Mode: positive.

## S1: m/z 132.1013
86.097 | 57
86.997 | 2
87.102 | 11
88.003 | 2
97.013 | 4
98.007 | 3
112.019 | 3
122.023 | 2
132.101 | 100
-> Tentatively Leucine, CC(C)CC(N)C(=O)O or a related isomer (C6H13NO2, [M+H]+). Confidence 0.62. RT 685 s.
Candidates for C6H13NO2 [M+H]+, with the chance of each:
Leucine, CC(C)CC(N)C(=O)O (0.62)
Isoleucine, CCC(C)C(N)C(=O)O (0.06)
none of these (0.32)

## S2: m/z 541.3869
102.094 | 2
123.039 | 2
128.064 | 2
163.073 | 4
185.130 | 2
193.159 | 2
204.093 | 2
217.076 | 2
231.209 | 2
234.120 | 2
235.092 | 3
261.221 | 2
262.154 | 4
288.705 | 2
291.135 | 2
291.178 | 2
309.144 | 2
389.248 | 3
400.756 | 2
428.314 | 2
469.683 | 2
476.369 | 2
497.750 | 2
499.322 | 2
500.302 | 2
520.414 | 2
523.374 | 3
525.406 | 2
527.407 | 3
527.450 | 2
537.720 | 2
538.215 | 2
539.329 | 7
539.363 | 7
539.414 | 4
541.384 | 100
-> Best ion formula, uncertain: C32H54NaO5+. This ion alone may not settle the call. RT 672 s.

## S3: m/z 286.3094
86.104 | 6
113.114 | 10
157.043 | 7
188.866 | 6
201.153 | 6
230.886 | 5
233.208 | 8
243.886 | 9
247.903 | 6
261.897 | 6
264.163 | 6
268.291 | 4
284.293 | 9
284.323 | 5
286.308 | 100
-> Best ion formula, uncertain: C18H40NO+. A better scan would help confirm this. RT 682 s.

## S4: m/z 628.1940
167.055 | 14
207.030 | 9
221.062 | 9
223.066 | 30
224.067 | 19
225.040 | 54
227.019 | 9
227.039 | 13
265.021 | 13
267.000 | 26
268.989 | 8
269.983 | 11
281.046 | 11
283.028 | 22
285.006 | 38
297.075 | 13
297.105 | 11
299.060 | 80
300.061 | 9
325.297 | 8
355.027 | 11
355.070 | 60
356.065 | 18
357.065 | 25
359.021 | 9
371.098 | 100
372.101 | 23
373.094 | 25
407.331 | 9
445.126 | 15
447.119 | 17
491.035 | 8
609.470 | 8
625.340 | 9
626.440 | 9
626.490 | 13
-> Likely siloxane background ion. Confidence 0.95. RT 682 s.

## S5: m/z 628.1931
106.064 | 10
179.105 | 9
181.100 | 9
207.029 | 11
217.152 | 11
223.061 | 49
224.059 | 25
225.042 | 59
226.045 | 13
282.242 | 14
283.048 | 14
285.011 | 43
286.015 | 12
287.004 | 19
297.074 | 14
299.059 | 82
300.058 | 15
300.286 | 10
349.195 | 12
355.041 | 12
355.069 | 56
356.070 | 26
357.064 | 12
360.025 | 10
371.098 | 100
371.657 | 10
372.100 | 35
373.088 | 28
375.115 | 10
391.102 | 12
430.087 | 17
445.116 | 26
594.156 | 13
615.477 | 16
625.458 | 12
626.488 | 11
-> Fragment formulas: 373.088 C19H17O8+, 371.098 C16H19O10+, 299.059 C9H15O11+, 223.061 C11H11O5+. Best ion formula, uncertain: C27H34NO16+. Confidence 0.61. RT 685 s.

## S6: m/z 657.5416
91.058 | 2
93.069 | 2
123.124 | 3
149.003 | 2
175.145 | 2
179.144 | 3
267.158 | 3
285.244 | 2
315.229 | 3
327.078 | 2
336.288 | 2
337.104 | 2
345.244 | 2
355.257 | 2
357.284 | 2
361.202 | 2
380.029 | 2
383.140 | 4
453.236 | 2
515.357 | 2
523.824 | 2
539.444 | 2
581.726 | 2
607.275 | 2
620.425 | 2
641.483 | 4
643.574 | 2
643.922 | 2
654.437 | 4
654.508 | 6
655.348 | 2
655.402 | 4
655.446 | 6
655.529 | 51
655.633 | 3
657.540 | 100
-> Best ion formula, uncertain: C40H74NaO5+. A better scan would help confirm this. RT 685 s.

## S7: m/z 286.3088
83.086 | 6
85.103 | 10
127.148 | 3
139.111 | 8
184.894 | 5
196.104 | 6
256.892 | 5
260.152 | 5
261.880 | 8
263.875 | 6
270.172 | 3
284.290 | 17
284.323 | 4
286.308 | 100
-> Best ion formula, uncertain: C18H40NO+. A better scan would help confirm this. RT 680 s.

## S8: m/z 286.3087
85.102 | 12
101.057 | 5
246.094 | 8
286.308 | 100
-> Best ion formula, uncertain: C18H40NO+. A better scan would help confirm this. RT 671 s.

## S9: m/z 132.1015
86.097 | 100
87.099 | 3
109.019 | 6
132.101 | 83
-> Tentatively Leucine, CC(C)CC(N)C(=O)O or a related isomer (C6H13NO2, [M+H]+). Class: Carboxylic acids and derivatives. Confidence 0.51. RT 681 s.
Candidates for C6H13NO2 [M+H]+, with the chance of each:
Leucine, CC(C)CC(N)C(=O)O (0.51)
Isoleucine, CCC(C)C(N)C(=O)O (0.07)
none of these (0.42)

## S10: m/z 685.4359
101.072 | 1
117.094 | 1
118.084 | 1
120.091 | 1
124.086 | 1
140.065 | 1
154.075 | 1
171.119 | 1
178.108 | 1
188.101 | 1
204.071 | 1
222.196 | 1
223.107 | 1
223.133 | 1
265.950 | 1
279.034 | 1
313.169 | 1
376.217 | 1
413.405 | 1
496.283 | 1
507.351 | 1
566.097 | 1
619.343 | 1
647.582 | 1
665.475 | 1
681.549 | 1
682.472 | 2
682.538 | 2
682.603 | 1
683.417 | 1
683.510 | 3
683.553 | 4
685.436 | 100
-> Ion formula C42H63NaO4P+; adduct and structure open. This ion alone may not settle the call. RT 682 s.

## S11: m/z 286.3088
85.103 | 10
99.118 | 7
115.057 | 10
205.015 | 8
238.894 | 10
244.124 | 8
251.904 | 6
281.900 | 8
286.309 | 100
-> Best ion formula, uncertain: C18H40NO+. A better scan would help confirm this. RT 674 s.

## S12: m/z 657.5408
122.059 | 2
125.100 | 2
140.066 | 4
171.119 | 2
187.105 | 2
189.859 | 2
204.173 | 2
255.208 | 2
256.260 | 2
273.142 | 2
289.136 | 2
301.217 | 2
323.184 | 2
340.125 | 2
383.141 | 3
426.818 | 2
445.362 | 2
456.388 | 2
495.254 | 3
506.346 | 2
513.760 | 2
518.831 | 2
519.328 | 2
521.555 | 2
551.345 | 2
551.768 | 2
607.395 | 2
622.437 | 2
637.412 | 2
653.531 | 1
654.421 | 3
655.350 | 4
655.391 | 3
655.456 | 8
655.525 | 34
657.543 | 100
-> Best ion formula, uncertain: C40H74NaO5+. A better scan would help confirm this. RT 683 s.

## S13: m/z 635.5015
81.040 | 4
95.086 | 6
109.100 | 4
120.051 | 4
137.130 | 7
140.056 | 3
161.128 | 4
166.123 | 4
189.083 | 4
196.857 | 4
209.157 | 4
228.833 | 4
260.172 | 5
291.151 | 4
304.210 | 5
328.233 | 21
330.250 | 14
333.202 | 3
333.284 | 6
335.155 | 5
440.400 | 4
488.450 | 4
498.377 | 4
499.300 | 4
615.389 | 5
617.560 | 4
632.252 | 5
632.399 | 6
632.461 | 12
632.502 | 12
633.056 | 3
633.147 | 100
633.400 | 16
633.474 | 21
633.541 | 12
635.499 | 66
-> Best ion formula, uncertain: C40H68NaO4+. This ion alone may not settle the call. Some main peaks are unassigned, so the spectrum may be mixed. RT 679 s.

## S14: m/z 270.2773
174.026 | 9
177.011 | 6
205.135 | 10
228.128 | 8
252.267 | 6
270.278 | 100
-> Best ion formula, uncertain: C17H36NO+. A better scan would help confirm this. RT 677 s.

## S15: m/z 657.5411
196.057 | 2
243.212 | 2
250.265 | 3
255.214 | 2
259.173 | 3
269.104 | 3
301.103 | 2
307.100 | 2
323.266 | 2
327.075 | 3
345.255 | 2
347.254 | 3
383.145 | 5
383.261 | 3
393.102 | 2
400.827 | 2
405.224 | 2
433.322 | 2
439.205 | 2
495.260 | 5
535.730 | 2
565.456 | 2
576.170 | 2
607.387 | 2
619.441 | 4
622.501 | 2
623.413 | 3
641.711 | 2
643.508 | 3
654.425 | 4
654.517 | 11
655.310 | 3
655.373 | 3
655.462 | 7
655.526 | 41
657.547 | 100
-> Best ion formula, uncertain: C40H74NaO5+. A better scan would help confirm this. RT 684 s.

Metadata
Species: Mus musculus
Mass spectrometer: maXis
Preparation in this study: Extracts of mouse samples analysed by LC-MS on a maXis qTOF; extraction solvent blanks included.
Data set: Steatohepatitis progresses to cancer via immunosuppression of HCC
